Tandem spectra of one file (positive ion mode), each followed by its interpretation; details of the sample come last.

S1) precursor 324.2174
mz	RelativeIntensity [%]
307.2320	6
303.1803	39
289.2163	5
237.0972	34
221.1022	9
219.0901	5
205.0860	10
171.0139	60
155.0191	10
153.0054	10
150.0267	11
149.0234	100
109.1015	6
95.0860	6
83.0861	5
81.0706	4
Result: Likely formula C18H26O4 ([M+NH4]+, ion C18H30NO4+). Eluted at 5.4 min.

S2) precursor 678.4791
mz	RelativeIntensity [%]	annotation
662.4720	5
661.4536	8	C35H65O11+ (NH3 lost)
335.2632	5
292.2395	6
291.2317	26	C19H31O2+
247.2056	20	C17H27O+
221.1413	4
177.1121	18	C8H17O4+
175.0984	7
165.0912	8	C10H13O2+
149.0979	4
147.0823	8
133.0860	65	C6H13O3+
131.0705	8	C6H11O3+
121.0665	13
89.0603	100	C4H9O2+
87.0446	18	C4H7O2+
85.1018	17	C6H13+
Result: [M+NH4]+ of C35H64O11; a weak lead is CCCCCCCCCc1ccc(OCCOCCOCCOCCOCCOCCOCCOCCOCCOCCO)cc1 or something close to it. Class: Phenol ethers. Eluted at 5.4 min.
Chance of each structure for C35H64O11 [M+NH4]+: CCCCCCCCCc1ccc(OCCOCCOCCOCCOCCOCCOCCOCCOCCOCCO)cc1: 18% | CCCCCCC(C)(C)c1ccc(OCCOCCOCCOCCOCCOCCOCCOCCOCCOCCO)cc1: 14% | CC(C)CC(C)CC(C)c1ccc(OCCOCCOCCOCCOCCOCCOCCOCCOCCOCCO)cc1: 6% | something else: 62%

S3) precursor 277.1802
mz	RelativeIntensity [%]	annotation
236.1731	7
235.1693	36	C15H23O2+ (C2H2O lost)
234.1403	4
233.1324	23
191.0854	8
149.0234	100	C8H5O3+
117.0716	12
109.1015	7	C8H13+
105.0715	14
95.0871	9
91.0548	14	C7H7+
84.0822	4
81.0712	8
Result: Ion formula C17H25O3+; adduct and structure open. A better scan would help confirm this. Eluted at 5.4 min.

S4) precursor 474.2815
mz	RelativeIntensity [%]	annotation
199.1079	7	C9H15N2O3+
170.1175	36	C9H16NO2+
152.1071	19	C9H14NO+
140.1197	14
139.1136	6
126.1013	6
125.0963	63	C8H13O+
124.1204	11
124.0760	6	C7H10NO+
123.1172	100
122.1093	38
112.0886	11
107.0859	30	C8H11+
97.1016	6	C7H13+
95.0870	6
86.0606	27	C4H8NO+
85.0654	8	C5H9O+
85.0483	5
84.0450	73	C4H6NO+
83.0862	14	C6H11+
83.0497	22	C5H7O+
81.0704	13	C6H9+
Result: Likely formula C22H36N2O8 ([M+NH4]+, ion C22H40N3O8+). Another ion of the same compound would help confirm this. Eluted at 5.5 min.

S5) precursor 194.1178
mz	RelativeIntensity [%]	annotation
194.1176	100	precursor
177.1638	12
139.1118	2	C9H15O+ (C2HNO lost)
136.0475	5
135.1188	2
135.0441	53	C8H7O2+ (C3H9N lost)
125.0978	2
121.1015	5	C9H13+ (C2H3NO2 lost)
113.9653	3
107.0870	3
107.0495	3	C7H7O+ (C4H9NO lost)
95.0861	5	C7H11+ (C4H5NO2 lost)
89.0603	8
81.0712	3
Result: Ion formula C11H16NO2+; adduct and structure open. A better scan would help confirm this. Eluted at 5.4 min.

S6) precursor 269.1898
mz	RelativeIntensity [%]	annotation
269.1898	100	precursor
253.2163	7
228.2325	15
225.2212	40
217.1984	7
215.1434	10	C15H19O+ (C4H6 lost)
213.1279	9	C15H17O+ (C4H8 lost)
199.1117	29	C14H15O+ (C5H10 lost)
173.1326	12	C13H17+ (C6H8O lost)
138.1276	7
137.1328	9	C10H17+
135.1171	9	C10H15+
123.1170	16
121.1014	9	C9H13+
111.1172	7	C8H15+
109.1028	25
107.0860	6	C8H11+
97.1017	15	C7H13+
95.0860	27	C7H11+
85.0653	6	C5H9O+
83.0861	17	C6H11+
81.0706	20	C6H9+
Result: Tentative composition C19H25O+. A better scan would help confirm this. Eluted at 5.5 min.

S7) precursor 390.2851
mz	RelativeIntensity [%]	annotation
281.2474	8	C18H33O2+
264.2404	9
263.2368	40	C18H31O+
246.2297	5
245.2262	21	C18H29+
175.1482	4	C13H19+
167.0339	13	C8H7O4+
161.1325	6	C12H17+
150.0267	7
149.1327	5	C11H17+
149.0234	100	C8H5O3+
147.1169	5	C11H15+
135.1168	4	C10H15+
133.1030	6
125.1326	5	C9H17+
123.1185	5
111.1172	12	C8H15+
109.1015	8	C8H13+
97.1017	19	C7H13+
95.0861	10	C7H11+
83.0861	15	C6H11+
81.0705	8	C6H9+
Result: Likely formula C20H36O6 ([M+NH4]+, ion C20H40NO6+). A better scan would help confirm this. Eluted at 5.4 min.

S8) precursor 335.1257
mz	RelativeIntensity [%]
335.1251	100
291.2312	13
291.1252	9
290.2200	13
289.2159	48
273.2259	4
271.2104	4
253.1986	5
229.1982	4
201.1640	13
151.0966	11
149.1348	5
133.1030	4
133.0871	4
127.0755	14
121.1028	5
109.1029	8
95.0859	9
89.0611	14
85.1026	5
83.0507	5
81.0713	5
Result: Ion formula C19H20NaO4+; adduct and structure open. Another ion of the same compound would help confirm this. Eluted at 5.4 min.

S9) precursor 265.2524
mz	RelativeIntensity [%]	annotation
265.2524	53	precursor
247.2419	30	C18H31+ (H2O lost)
225.1273	100
224.1194	17
207.1170	16
197.1328	9
163.1480	8	C12H19+
155.0856	35
149.1325	17	C11H17+
137.1327	7	C10H17+
135.1169	22	C10H15+
123.1171	15
121.1014	22	C9H13+
111.1171	12	C8H15+
109.1015	30	C8H13+
107.0859	12	C8H11+
98.9846	32
97.1016	28	C7H13+
95.0860	40	C7H11+
93.0704	12	C7H9+
83.0861	25	C6H11+
81.0705	31	C6H9+
Result: Ion formula C18H33O+; adduct and structure open. Eluted at 5.4 min.

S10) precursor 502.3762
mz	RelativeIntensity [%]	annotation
486.3503	12
485.3472	27	C27H49O7+ (NH3 lost)
360.2100	11
359.2060	51	C18H31O7+
335.2586	5
292.2347	8
291.2316	31
271.1547	5	C14H23O5+
247.2056	23	C17H27O+
209.1172	14	C12H17O3+
177.1122	21
166.0944	5
165.0910	37	C10H13O2+
147.0805	14	C10H11O+
133.0860	74
123.1171	6
121.0650	50	C8H9O+
93.0713	5
90.0636	5
89.0603	100
87.0446	7	C4H7O2+
85.1018	21	C6H13+
Result: [M+NH4]+ of C27H48O7; a weak lead is CCCCCCCCCc1ccc(OCCOCCOCCOCCOCCOCCO)cc1 or something close to it. Eluted at 5.5 min.
Chance of each structure for C27H48O7 [M+NH4]+: CCCCCCC(C)(C)c1ccc(OCCOCCOCCOCCOCCOCCO)cc1: 21% | CCCCCCCCCc1ccc(OCCOCCOCCOCCOCCOCCO)cc1: 14% | something else: 65%

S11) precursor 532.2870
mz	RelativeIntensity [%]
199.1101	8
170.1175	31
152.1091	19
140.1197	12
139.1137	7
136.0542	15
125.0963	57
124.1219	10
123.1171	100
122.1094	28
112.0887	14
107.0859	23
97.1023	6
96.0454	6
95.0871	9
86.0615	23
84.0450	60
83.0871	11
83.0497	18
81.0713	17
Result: By mass alone: 107.0859 C8H11+, 97.1023 C7H13+, 96.0454 C5H6NO+, 84.0450 C4H6NO+, 83.0497 C5H7O+. Possible markers: 84.0450 (glutamate or glutamine fragment). Eluted at 5.5 min.

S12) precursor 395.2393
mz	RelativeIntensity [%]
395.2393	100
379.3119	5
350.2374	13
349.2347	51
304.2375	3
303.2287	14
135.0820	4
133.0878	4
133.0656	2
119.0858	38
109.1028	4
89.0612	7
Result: Precursor loses CH2O2 to 349.2347. By mass alone: 119.0858 C9H11+. Eluted at 5.4 min.

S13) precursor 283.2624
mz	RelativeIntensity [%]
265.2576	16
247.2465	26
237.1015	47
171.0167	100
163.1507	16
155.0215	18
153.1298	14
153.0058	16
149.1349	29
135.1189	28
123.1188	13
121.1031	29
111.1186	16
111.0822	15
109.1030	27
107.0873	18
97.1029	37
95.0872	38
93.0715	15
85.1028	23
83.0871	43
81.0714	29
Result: Tentative composition C18H35O2+. A better scan would help confirm this. Much of the strong signal is not assigned to this ion. Eluted at 5.4 min.

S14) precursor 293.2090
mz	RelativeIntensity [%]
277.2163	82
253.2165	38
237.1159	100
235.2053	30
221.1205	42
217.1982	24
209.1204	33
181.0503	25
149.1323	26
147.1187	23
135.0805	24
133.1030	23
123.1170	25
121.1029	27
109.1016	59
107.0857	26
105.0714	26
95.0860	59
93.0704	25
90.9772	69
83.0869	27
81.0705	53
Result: By mass alone: 149.1323 C11H17+, 109.1016 C8H13+, 95.0860 C7H11+, 93.0704 C7H9+, 81.0705 C6H9+. Eluted at 5.3 min.

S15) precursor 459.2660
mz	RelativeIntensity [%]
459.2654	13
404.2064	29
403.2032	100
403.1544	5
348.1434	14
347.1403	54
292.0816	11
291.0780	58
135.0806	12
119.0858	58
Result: Tentative formulas, best first: C27H40O4P+ 0.23. Precursor loses C4H8 to 403.2032. By mass alone: 119.0858 C9H11+. Eluted at 5.4 min.

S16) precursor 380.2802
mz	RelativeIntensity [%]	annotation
363.3240	24
335.2264	32
289.2213	78
286.7045	18
199.1711	20
187.1492	22	C14H19+
149.1343	19
147.1177	20	C11H15+
145.1024	24	C11H13+
145.0445	29
135.1179	34	C10H15+
133.0657	29	C9H9O+
129.0490	28
123.1180	34
123.0815	31	C8H11O+
121.1023	27	C9H13+
119.0869	30	C9H11+
109.1026	100
97.1023	19	C7H13+
95.0867	41	C7H11+
89.0609	39
81.0710	37	C6H9+
Result: Tentative composition C22H38NO4+. Eluted at 5.4 min.

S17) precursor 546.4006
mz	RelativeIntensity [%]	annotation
530.3763	8
529.3735	18	C29H53O8+ (NH3 lost)
404.2361	5
403.2327	20	C20H35O8+
335.2589	7
292.2352	8
291.2316	31	C19H31O2+
248.2096	5
247.2056	23	C17H27O+
209.1172	11	C12H17O3+
177.1123	22
165.0910	26	C10H13O2+
163.1119	5	C11H15O+
149.0961	5	C10H13O+
147.0804	10	C10H11O+
134.0892	5
133.0860	68
121.0650	34	C8H9O+
89.0603	100
87.0446	10	C4H7O2+
85.1018	22	C6H13+
Result: [M+NH4]+ of C29H52O8; a weak lead is CCCCCCCCCc1ccc(OCCOCCOCCOCCOCCOCCOCCO)cc1 or something close to it. Eluted at 5.5 min.
Chance of each structure for C29H52O8 [M+NH4]+: CCCCCCCCCc1ccc(OCCOCCOCCOCCOCCOCCOCCO)cc1: 22% | CCCCCCC(C)(C)c1ccc(OCCOCCOCCOCCOCCOCCOCCO)cc1: 18% | something else: 60%

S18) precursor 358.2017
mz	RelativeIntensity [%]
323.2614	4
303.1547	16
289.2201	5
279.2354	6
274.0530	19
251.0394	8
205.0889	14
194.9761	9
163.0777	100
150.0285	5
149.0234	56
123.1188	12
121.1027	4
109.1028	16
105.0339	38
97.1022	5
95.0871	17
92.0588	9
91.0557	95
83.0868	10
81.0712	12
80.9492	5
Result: Tentative composition C21H28NO4+. This spectrum alone may not be enough to confirm it. Eluted at 5.4 min.

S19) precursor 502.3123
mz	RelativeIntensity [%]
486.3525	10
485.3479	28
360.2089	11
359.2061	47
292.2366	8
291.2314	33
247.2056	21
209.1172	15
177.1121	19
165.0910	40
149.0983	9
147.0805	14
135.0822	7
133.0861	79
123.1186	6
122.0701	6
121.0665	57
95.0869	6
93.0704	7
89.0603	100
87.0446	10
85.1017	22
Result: By mass alone: 93.0704 C7H9+, 89.0603 C4H9O2+, 87.0446 C4H7O2+, 85.1017 C6H13+. Possible markers: 89.0603 (polyethylene glycol unit). Eluted at 5.5 min.

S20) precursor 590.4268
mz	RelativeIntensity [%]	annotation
590.4254	6	precursor
574.4052	7
573.3999	18	C31H57O9+ (NH3 lost)
447.2591	10	C22H39O9+
335.2576	9
292.2352	7
291.2316	36	C19H31O2+
248.2088	5
247.2055	25	C17H27O+
209.1173	7	C12H17O3+
177.1122	24
165.0910	19	C10H13O2+
163.1116	4	C11H15O+
149.0962	5	C10H13O+
147.0805	11	C10H11O+
134.0895	6
133.0860	78
131.0705	5	C6H11O3+
121.0650	28	C8H9O+
89.0603	100
87.0446	14	C4H7O2+
85.1018	22	C6H13+
Result: [M+NH4]+ of C31H56O9; a weak lead is CCCCCCCCCc1ccc(OCCOCCOCCOCCOCCOCCOCCOCCO)cc1 or something close to it. Eluted at 5.4 min.
Chance of each structure for C31H56O9 [M+NH4]+: CCCCCCCCCc1ccc(OCCOCCOCCOCCOCCOCCOCCOCCO)cc1: 30% | CCCCCCC(C)(C)c1ccc(OCCOCCOCCOCCOCCOCCOCCOCCO)cc1: 20% | something else: 50%

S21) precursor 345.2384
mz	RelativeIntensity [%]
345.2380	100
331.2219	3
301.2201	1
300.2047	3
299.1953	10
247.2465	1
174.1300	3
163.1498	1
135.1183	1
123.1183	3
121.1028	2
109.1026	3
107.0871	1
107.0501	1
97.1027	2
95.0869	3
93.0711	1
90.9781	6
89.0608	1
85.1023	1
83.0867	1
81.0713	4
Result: By mass alone: 107.0501 C7H7O+, 89.0608 C4H9O2+, 85.1023 C6H13+. Eluted at 5.5 min.

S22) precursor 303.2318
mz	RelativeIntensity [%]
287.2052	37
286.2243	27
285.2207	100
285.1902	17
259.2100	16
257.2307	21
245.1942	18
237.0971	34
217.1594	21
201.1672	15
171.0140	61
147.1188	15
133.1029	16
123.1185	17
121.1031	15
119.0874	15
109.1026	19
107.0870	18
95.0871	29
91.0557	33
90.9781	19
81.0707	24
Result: By mass alone: 81.0707 C6H9+. Eluted at 5.4 min.

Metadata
Listed for the study as a whole: Homo sapiens, environmental samples
Instrument: Orbitrap (Q-Exactive)
Preparation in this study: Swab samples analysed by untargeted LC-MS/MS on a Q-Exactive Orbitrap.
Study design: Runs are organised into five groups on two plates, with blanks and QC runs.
Material: swab
